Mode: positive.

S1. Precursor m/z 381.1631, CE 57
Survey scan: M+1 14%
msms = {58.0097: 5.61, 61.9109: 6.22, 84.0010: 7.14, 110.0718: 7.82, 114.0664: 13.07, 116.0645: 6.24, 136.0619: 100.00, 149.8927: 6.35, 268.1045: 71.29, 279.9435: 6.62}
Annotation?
Small ions: 136.0619 C5H6N5+, 114.0664 C4H8N3O+, 110.0718 C5H8N3+. tR 1.7 min.

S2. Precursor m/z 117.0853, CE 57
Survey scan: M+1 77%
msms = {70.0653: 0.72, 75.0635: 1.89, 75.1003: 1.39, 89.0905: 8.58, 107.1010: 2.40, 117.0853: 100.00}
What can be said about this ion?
Mass differences fit CO to 89.0905. tR 1.7 min.

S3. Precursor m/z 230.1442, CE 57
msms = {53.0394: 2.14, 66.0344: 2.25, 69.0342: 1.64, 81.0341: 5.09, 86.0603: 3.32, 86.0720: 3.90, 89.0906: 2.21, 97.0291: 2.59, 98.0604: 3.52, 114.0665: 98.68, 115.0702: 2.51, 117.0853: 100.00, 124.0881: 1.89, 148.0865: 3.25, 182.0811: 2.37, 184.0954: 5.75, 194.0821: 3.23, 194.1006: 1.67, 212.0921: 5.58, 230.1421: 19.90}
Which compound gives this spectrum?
No confident match or formula. tR 1.8 min.

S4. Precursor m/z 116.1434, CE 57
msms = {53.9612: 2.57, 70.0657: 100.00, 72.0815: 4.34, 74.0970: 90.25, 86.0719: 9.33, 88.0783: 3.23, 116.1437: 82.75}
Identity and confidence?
C7H18N+; most likely C7H17N as [M+H]+. No structure assigned. The spectrum may be mixed. tR 1.8 min.

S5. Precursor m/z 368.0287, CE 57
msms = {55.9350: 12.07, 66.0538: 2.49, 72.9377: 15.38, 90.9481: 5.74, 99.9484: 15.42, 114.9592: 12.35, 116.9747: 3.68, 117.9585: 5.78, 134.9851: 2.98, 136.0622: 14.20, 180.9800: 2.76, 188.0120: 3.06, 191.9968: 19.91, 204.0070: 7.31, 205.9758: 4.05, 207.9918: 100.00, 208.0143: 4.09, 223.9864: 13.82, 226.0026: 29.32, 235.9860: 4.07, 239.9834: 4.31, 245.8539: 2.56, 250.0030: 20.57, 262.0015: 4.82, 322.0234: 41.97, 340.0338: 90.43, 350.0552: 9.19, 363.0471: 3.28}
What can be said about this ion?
Mass differences fit CO to 340.0338, CH2O2 to 322.0234, C6H8O6 to 191.9968. Small ions: 136.0622 C5H6N5+. tR 1.8 min.

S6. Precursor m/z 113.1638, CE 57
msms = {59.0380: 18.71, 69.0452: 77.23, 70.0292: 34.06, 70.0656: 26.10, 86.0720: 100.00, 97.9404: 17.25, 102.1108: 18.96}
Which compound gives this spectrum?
Unknown. tR 1.8 min.

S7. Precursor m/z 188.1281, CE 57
msms = {56.0501: 2.46, 58.0658: 2.80, 68.0499: 2.57, 69.0704: (9.59, "C5H9+ loss of C4H9NO3"), 70.0656: (7.05, "C4H8N+ loss of C5H10O3"), 73.0527: 1.17, 74.0605: (13.31, "C3H8NO+ loss of C6H10O2"), 82.0656: (5.09, "C5H8N+ loss of C4H10O3"), 84.0812: 2.01, 86.0605: (16.17, "C4H8NO+ loss of C5H10O2"), 94.0653: 1.22, 100.0760: (4.45, "C5H10NO+ loss of C4H8O2"), 122.0963: 1.21, 124.1123: 3.32, 128.0709: 2.53, 142.1227: (100.00, "C8H16NO+ loss of CH2O2"), 188.1282: (6.73, "C9H18NO3+ precursor")}
Annotation?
Likely 4-methyl-2-(2-oxopropylamino)pentanoic acid, CC(=O)CNC(CC(C)C)C(=O)O or a close isomer (C9H17NO3, [M+H]+). Likely class: Carboxylic acids and derivatives. (p = 0.75). tR 1.8 min.
Chance of each structure for C9H17NO3 [M+H]+: 4-methyl-2-(2-oxopropylamino)pentanoic acid, CC(=O)CNC(CC(C)C)C(=O)O (0.75); CC(C)CC(NC(C)C=O)C(=O)O (0.06); something else (0.19)

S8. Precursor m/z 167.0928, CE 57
msms = {52.0188: 1.62, 54.0344: (15.37, "C3H4N+ loss of C4H7N3O"), 68.0499: 1.02, 80.0501: 1.94, 81.0452: (100.00, "C4H5N2+ loss of C3H6N2O"), 94.0654: 1.43, 95.0608: (6.68, "C5H7N2+ loss of C2H4N2O"), 107.0609: (4.75, "C6H7N2+ loss of CH4N2O"), 108.0686: 4.67, 109.0762: 2.99, 121.0762: 4.48, 121.0841: 4.10, 122.0715: (39.43, "C6H8N3+ loss of CH3NO"), 123.0921: 2.39, 125.0907: 2.25, 135.0918: 10.89, 136.0997: 9.10, 137.1076: 22.20, 139.0979: (49.14, "C6H11N4+ loss of CO"), 140.0819: 2.97, 149.1074: 16.68, 167.0932: (81.36, "C7H11N4O+ precursor")}
What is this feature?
[M+H]+ of C7H10N4O; best candidate, uncertain: 4-amino-5-formamidomethyl-2-methylpyrimidine, Cc1ncc(CNC=O)c(N)n1. (p = 0.65). tR 1.8 min.
Chance of each structure for C7H10N4O [M+H]+: 4-amino-5-formamidomethyl-2-methylpyrimidine, Cc1ncc(CNC=O)c(N)n1 (0.65); something else (0.35)

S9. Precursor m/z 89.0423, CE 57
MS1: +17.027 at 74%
msms = {55.0548: 1.87, 61.0112: (100.00, "C2H5S+ loss of C2H4"), 72.9376: 3.76, 87.0046: 3.55, 89.0423: (56.93, "C4H9S+ precursor")}
Annotation?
C4H9S+; most likely C4H8S as [M+H]+. No structure assigned. (p = 0.75). tR 1.8 min.
Chance of each structure for C4H8S [M+H]+: Tetrahydrothiophene, C1CCSC1 (0.40); CS12CC1C2 (0.04); but-2-ene-2-thiol, CC=C(C)S (0.03); 1-(methylthio)prop-1-ene, CC=CSC (0.03); something else (0.50)

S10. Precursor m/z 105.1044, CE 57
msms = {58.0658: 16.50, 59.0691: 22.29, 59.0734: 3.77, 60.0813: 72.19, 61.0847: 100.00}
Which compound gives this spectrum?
Small ions: 60.0813 C3H10N+, 58.0658 C3H8N+. The spectrum may be mixed. tR 1.8 min.

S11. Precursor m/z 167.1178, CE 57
msms = {52.0188: 1.92, 54.0344: (15.48, "C3H4N+ loss of C6H11NO"), 59.0610: 0.97, 80.0500: 1.56, 81.0452: (96.58, "C4H5N2+ loss of C5H10O"), 94.0657: 1.04, 95.0608: (6.38, "C5H7N2+ loss of C4H8O"), 107.0606: (4.49, "C6H7N2+ loss of C3H8O"), 108.0686: 3.77, 109.0767: 1.47, 121.0758: 3.14, 121.0851: 2.49, 122.0715: 36.77, 123.0921: 1.63, 135.0919: (11.51, "C8H11N2+ loss of CH4O"), 136.0996: 7.98, 137.1074: (14.61, "C8H13N2+ loss of CH2O"), 139.0980: 44.90, 140.0817: 2.62, 149.1075: (12.05, "C9H13N2+ loss of H2O"), 167.1183: (100.00, "C9H15N2O+ precursor")}
What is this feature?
C9H15N2O+; most likely C9H14N2O as [M+H]+. No structure assigned. (p = 0.82) The spectrum may be mixed. tR 1.8 min.

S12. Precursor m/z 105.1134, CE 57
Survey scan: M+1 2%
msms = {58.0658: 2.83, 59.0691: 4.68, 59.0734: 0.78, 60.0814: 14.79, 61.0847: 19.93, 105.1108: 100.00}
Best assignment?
Small ions: 60.0814 C3H10N+, 58.0658 C3H8N+. tR 1.8 min.

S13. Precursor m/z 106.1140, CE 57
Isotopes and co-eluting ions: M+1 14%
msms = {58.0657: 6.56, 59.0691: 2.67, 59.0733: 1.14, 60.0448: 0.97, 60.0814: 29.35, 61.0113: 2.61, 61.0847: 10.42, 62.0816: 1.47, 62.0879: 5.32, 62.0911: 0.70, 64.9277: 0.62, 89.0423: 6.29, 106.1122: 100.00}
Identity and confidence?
Not annotated. tR 1.8 min.

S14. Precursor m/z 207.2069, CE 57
msms = {58.0658: 2.32, 60.0814: (8.91, "C3H10N+ loss of C7H17NO2"), 83.0608: 1.68, 104.1074: (100.00, "C5H14NO+ loss of C5H13NO"), 148.0877: 1.10, 149.0709: 1.53, 165.1138: 2.66}
Annotation?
Ion formula probably C10H27N2O2+. (p = 0.66). tR 1.8 min.

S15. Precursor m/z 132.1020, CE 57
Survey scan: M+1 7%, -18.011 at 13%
msms = {57.0581: 1.13, 69.0704: (6.52, "C5H9+ loss of CH5NO2"), 84.0014: 1.09, 86.0969: (100.00, "C5H12N+ loss of CH2O2"), 90.9035: 1.57, 132.1021: (1.39, "C6H14NO2+ precursor")}
What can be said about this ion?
C6H14NO2+; most likely C6H13NO2 as [M+H]+. No structure assigned. Likely class: Carboxylic acids and derivatives. (p = 0.77). tR 1.9 min.
Chance of each structure for C6H13NO2 [M+H]+: Leucine, CC(C)CC(N)C(=O)O (0.29); Norleucine, CCCCC(N)C(=O)O (0.04); Isoleucine, CCC(C)C(N)C(=O)O (0.03); something else (0.64)

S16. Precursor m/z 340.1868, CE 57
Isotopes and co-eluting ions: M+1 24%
msms = {56.0501: 3.63, 68.0498: 1.12, 69.0704: 1.38, 70.0657: (100.00, "C4H8N+"), 81.0339: 1.68, 84.0448: (32.81, "C4H6NO+"), 86.0969: (29.42, "C5H12N+"), 116.0709: (8.92, "C5H10NO2+"), 132.1021: (29.05, "C6H14NO2+"), 181.0972: (21.98, "C9H13N2O2+ loss of C7H13NO3"), 197.1285: 1.52, 209.0923: (27.47, "C10H13N2O3+ loss of C6H13NO2"), 229.1547: 2.02, 322.1738: 1.41, 340.1864: (1.10, "C16H26N3O5+ precursor")}
Best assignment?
Tentatively CCC(C)C(NC(=O)C1CCC(=O)N1)C(=O)N1CCCC1C(=O)O or a related isomer (C16H25N3O5, [M+H]+). (p = 0.51). tR 1.9 min.
Chance of each structure for C16H25N3O5 [M+H]+: CCC(C)C(NC(=O)C1CCC(=O)N1)C(=O)N1CCCC1C(=O)O (0.06); CC(C)CC(NC(=O)C1CCCN1C(=O)C1CCC(=O)N1)C(=O)O (in silico) (0.03); CCC(C)C(NC(=O)C1CCCN1C(=O)C1CCC(=O)N1)C(=O)O (in silico) (0.03); something else (0.88)

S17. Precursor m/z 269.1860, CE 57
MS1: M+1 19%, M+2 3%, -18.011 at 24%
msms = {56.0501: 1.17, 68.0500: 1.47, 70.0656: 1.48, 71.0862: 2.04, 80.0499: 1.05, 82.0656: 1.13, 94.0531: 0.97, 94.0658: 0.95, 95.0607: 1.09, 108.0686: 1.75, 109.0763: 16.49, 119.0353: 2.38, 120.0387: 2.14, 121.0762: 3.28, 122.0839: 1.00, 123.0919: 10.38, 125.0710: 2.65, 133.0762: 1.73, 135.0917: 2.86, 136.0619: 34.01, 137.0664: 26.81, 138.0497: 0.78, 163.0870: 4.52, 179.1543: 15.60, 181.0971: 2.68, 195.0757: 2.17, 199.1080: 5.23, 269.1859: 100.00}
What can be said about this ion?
Small ions: 135.0917 C8H11N2+, 125.0710 C6H9N2O+, 123.0919 C7H11N2+, 121.0762 C7H9N2+, 109.0763 C6H9N2+. tR 1.9 min.

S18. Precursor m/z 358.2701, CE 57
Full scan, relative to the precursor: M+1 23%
msms = {69.0704: (5.07, "C5H9+"), 70.0658: 2.00, 86.0968: (100.00, "C5H12N+"), 116.0709: 1.93, 132.1021: 1.76, 199.1805: (32.84, "C11H23N2O+ loss of C7H13NO3"), 227.1754: (27.15, "C12H23N2O2+ loss of C6H13NO2"), 227.2011: 1.10, 245.1864: (7.20, "C12H25N2O3+ loss of C6H11NO"), 358.2713: (1.81, "C18H36N3O4+ precursor")}
What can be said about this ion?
C18H36N3O4+; most likely C18H35N3O4 as [M+H]+. No structure assigned. (p = 0.99). tR 1.9 min.
Chance of each structure for C18H35N3O4 [M+H]+: Leu-leu-leu, CC(C)CC(N)C(=O)NC(CC(C)C)C(=O)NC(CC(C)C)C(=O)O (0.15); Ile-Ile-Ile, CCC(C)C(N)C(=O)NC(C(=O)NC(C(=O)O)C(C)CC)C(C)CC (0.04); something else (0.81)

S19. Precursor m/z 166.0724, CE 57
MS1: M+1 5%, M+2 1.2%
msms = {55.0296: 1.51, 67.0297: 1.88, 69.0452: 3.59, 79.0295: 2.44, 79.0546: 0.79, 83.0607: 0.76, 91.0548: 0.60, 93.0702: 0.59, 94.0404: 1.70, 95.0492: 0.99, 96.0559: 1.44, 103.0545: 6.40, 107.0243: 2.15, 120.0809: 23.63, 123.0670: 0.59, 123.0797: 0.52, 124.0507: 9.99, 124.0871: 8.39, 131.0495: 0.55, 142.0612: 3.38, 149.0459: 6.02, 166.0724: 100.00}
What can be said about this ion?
The ion is C6H8N5O+. tR 1.9 min.

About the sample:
MS platform: Thermo Q Exactive HF hybrid Orbitrap
Run details: medium: Brain Heart Infusion; dose: 20 µM; treatment: Acebutololhydrochloride; run type: medium control; material: bacterial growth medium; chromatography: HILIC; ACQUITY UPLC BEH Amide (150 x 2.1mm,1.7um)
Data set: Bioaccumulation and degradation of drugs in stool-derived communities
